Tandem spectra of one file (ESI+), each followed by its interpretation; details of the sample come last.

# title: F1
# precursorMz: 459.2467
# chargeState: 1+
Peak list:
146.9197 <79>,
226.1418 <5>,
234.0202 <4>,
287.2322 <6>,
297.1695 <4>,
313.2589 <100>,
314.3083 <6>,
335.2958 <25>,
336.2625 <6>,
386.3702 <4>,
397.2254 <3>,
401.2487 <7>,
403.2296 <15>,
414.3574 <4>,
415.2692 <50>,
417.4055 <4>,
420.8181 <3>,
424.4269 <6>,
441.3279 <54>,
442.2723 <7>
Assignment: Ion formula probably C21H41NaO7P+. This scan alone may not settle the call. tR 17.9 min.

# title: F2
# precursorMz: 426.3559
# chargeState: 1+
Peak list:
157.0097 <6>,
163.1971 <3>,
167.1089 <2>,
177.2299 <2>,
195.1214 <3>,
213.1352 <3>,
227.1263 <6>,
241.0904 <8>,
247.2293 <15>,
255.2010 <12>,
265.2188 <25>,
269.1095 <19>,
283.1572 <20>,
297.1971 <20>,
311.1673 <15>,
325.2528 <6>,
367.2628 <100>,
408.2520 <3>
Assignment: Ion formula probably C25H48NO4+. This scan alone may not settle the call. tR 17.9 min.

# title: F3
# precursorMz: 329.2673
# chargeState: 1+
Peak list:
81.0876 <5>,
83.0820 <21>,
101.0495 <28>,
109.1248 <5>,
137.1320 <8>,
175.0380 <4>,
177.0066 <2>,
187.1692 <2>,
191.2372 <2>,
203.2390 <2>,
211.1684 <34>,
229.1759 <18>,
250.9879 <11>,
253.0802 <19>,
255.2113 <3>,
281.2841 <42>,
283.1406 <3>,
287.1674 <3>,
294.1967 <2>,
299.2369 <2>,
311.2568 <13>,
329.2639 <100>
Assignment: Neutral losses: H2O to 311.2568. Low-mass fragments fit 137.1320 C10H17+. No confident formula. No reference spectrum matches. tR 18.3 min.

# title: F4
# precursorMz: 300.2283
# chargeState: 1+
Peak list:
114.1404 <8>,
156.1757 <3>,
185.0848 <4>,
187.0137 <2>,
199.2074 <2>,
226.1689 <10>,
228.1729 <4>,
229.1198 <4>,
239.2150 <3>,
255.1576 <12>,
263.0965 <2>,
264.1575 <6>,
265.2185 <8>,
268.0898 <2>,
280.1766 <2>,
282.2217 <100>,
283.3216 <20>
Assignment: The ion is C18H31NNaO+. This ion alone may not settle the call. tR 18.2 min.

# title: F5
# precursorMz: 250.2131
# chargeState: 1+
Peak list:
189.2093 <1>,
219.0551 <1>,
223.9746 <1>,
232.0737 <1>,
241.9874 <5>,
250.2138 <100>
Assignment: Ion formula probably C14H29NNaO+. This ion alone may not settle the call. tR 17.7 min.

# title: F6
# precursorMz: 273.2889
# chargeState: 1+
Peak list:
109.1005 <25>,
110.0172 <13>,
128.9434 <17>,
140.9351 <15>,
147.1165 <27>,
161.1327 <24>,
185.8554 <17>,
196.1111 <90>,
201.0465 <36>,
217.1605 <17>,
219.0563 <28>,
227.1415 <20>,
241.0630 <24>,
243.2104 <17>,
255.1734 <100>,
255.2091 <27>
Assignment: No confident formula. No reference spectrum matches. tR 18.1 min.

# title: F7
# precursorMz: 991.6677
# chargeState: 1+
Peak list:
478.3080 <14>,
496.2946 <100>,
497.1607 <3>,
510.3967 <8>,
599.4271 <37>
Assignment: The ion is C48H101N2O14P2+. This scan alone may not settle the call. Confidence 0.97. tR 18.1 min.

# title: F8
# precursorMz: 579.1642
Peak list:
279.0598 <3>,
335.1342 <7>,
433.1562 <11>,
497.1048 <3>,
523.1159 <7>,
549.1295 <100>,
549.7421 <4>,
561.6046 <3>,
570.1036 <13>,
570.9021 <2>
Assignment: Ranked ion formulas (unconfirmed): C22H31N2O16+ 0.15. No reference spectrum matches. tR 18.1 min.

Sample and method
Organism: Mus musculus
Mass spectrometer: LTQ Orbitrap Velos
Preparation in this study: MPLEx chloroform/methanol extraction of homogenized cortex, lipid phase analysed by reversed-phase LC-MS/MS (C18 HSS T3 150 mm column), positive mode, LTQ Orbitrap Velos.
Extract: MPLEx chloroform/methanol, lipid phase
Treatment: mock (PBS)
Strain: C57BL/6J
Time: 1 days
Method: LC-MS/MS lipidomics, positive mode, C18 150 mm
Material: brain cortex
Data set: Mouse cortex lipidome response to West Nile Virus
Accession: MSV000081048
